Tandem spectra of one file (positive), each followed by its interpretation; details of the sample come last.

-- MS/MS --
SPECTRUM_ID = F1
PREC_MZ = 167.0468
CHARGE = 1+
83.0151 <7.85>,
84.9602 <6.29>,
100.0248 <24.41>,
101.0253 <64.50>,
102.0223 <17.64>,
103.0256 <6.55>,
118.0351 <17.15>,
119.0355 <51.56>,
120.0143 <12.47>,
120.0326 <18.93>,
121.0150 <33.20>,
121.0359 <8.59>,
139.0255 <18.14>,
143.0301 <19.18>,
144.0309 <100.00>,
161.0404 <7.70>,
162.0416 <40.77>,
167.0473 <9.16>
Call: Formula: undetermined. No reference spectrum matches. The spectrum may be mixed. It comes off at 20.5 min. CE 35.

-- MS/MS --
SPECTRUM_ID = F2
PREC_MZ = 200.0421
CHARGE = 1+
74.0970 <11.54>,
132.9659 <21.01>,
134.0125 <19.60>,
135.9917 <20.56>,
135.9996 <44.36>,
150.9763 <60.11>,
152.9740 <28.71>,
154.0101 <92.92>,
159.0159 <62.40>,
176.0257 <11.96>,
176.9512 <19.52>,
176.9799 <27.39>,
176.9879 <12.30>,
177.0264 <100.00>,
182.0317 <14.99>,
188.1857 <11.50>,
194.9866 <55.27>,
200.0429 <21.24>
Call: Neutral losses: H2O to 182.0317. Formula: undetermined. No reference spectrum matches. It comes off at 20.5 min. CE 35.

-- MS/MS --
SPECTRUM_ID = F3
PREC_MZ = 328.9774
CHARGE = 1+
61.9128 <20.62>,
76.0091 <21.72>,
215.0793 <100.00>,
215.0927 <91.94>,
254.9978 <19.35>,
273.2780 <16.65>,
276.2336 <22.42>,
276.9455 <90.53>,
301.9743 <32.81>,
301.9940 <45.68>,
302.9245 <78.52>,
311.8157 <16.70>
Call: Reads as inorganic or metal-containing ion. A better scan would help confirm this. Estimated probability 0.78. It comes off at 20.5 min. CE 35.

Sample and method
MS platform: Q Exactive
Time: 12 hours
Dose: 90 nM
Treatment: 13C7,15N-labelled homarine
Latitude and longitude as deposited: 48.15 N, 123.01 W
Method: HILIC positive mode DDA
Material: marine particulate matter on filter
Setting: Puget Sound seawater, 8 m depth, summer
Study: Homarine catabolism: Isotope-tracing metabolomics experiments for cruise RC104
